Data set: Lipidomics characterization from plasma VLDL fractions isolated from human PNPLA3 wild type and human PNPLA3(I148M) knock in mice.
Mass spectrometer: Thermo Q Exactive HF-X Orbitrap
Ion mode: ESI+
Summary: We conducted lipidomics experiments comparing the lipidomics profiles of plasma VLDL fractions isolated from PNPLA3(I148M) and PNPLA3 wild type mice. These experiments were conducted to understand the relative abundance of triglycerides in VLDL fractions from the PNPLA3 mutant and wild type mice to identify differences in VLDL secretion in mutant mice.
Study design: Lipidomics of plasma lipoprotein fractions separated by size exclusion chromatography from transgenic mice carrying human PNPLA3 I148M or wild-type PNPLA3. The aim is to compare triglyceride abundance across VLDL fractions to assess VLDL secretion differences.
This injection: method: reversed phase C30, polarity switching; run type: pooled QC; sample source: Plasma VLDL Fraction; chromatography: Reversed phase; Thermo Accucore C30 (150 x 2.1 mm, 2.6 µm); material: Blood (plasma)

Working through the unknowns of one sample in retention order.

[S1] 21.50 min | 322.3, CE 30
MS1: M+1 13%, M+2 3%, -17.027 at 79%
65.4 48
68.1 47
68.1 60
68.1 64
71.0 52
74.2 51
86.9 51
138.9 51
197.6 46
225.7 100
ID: Tentative composition C17H40NO4+. A better scan would help confirm this.

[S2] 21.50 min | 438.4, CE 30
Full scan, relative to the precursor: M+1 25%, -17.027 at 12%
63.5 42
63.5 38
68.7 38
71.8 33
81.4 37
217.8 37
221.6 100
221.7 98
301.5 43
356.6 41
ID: Composition C23H52NO6+; not identified further. A better scan would help confirm this.

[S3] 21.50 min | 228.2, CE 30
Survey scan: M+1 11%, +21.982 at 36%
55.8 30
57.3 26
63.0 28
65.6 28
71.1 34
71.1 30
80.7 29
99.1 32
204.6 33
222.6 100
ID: Composition C13H26NO2+; not identified further. A better scan would help confirm this.

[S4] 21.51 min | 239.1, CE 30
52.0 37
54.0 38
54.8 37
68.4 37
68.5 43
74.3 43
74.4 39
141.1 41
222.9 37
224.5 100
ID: Composition C10H23O6+; not identified further. A better scan would help confirm this. The spectrum may be mixed.

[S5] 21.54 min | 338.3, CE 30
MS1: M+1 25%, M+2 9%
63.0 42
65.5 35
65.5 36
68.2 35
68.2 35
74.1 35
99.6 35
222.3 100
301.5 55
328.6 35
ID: Tentative composition C22H44NO+. A better scan would help confirm this.

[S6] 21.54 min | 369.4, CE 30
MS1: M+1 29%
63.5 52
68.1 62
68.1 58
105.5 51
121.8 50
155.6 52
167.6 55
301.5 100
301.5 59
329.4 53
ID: Composition C27H45+; not identified further. A better scan would help confirm this.

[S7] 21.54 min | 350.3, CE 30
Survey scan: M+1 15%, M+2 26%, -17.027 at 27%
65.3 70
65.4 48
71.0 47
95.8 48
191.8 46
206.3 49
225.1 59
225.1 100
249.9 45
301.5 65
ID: Tentative composition C19H44NO4+. A better scan would help confirm this.

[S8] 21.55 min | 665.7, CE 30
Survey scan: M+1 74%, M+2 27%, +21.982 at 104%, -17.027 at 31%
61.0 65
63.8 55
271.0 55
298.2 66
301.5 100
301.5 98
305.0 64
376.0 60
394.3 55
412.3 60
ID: Tentative composition C42H85N2O3+. A better scan would help confirm this.

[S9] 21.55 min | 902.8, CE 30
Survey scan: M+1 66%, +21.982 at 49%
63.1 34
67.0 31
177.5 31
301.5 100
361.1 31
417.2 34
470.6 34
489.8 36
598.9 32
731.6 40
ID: Composition C55H109NNaO6+; not identified further. This ion alone may not settle the call.

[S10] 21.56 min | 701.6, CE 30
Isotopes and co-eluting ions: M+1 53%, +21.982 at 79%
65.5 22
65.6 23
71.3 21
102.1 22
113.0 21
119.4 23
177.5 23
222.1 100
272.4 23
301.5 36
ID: Composition C42H82N2NaO4+; not identified further. This ion alone may not settle the call.

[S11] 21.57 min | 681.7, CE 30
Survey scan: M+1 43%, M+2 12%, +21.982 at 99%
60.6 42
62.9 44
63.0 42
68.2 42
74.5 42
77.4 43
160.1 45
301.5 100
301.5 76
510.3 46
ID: Composition C42H85N2O4+; not identified further. A better scan would help confirm this.

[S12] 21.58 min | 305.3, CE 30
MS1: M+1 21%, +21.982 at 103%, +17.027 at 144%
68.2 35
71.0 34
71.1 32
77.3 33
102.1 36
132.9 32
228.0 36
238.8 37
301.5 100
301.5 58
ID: Composition C17H37O4+; not identified further. A better scan would help confirm this.

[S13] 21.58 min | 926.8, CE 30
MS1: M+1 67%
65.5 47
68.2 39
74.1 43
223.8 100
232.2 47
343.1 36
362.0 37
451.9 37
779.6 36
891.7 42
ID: Tentative composition C57H109NNaO6+. This ion alone may not settle the call.

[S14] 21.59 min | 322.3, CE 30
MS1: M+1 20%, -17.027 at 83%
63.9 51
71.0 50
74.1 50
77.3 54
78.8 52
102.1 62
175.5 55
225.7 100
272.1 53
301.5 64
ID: Composition C17H40NO4+; not identified further. A better scan would help confirm this.

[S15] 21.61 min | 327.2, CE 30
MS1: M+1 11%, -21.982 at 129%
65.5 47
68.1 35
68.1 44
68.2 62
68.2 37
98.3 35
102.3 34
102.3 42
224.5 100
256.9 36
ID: Composition C17H36NaO4+; not identified further. This ion alone may not settle the call.

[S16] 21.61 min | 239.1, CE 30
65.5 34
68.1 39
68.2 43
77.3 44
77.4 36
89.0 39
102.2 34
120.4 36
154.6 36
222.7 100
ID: Composition C10H23O6+; not identified further. A better scan would help confirm this. The spectrum may be mixed.

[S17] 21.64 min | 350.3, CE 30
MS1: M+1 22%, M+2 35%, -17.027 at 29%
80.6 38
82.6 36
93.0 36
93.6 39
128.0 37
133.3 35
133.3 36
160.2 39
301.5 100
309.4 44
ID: Tentative composition C19H44NO4+. A better scan would help confirm this.

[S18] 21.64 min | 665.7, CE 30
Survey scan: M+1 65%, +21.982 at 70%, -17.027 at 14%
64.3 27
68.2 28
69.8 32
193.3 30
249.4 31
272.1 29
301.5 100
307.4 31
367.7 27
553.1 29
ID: Tentative composition C42H85N2O3+. A better scan would help confirm this.

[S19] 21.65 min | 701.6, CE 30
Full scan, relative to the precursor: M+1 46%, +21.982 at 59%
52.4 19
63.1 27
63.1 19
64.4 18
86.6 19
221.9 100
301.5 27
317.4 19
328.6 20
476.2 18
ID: Tentative composition C42H82N2NaO4+. This ion alone may not settle the call.

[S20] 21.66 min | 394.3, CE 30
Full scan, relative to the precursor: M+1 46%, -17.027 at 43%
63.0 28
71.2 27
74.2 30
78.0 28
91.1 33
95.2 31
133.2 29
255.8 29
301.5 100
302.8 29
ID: Composition C21H48NO5+; not identified further. A better scan would help confirm this.

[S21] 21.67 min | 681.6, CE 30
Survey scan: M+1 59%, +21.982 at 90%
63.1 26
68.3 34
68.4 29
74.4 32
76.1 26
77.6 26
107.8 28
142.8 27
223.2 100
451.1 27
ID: Composition C42H85N2O4+; not identified further. A better scan would help confirm this.

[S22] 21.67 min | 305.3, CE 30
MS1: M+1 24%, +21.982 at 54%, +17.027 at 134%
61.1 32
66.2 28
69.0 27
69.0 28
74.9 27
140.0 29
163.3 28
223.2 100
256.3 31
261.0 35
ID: Composition C17H37O4+; not identified further. A better scan would help confirm this.

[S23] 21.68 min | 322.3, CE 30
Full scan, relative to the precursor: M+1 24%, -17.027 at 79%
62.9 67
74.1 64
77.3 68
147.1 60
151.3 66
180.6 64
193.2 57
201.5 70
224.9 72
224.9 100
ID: Composition C17H40NO4+; not identified further. A better scan would help confirm this.

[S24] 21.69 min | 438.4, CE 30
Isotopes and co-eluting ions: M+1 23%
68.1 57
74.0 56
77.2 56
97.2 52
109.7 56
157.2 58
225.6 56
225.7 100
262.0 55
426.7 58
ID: Composition C23H52NO6+; not identified further. A better scan would help confirm this.

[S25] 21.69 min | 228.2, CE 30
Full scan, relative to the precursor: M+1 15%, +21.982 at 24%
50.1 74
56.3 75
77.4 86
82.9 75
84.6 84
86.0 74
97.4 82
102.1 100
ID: Composition C13H26NO2+; not identified further. A better scan would help confirm this.

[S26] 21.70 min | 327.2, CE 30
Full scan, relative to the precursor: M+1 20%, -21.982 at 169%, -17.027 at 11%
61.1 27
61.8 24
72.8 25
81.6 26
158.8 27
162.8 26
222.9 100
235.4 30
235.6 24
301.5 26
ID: Composition C17H36NaO4+; not identified further. This ion alone may not settle the call.

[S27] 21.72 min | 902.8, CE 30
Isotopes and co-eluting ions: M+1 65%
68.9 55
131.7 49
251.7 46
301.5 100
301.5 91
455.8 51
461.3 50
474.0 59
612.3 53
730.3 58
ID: Composition C55H109NNaO6+; not identified further. This ion alone may not settle the call.

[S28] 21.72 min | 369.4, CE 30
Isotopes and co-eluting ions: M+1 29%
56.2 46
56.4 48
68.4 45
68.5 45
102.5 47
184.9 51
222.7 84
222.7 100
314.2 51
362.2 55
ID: Composition C27H45+; not identified further. A better scan would help confirm this.

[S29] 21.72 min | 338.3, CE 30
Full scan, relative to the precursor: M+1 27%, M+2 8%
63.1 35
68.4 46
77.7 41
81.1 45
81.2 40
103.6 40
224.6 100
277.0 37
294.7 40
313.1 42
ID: Tentative composition C22H44NO+. A better scan would help confirm this.

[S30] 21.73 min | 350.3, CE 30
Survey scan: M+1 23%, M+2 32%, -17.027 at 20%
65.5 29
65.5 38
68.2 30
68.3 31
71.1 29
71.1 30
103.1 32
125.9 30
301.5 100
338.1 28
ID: Composition C19H44NO4+; not identified further. A better scan would help confirm this.
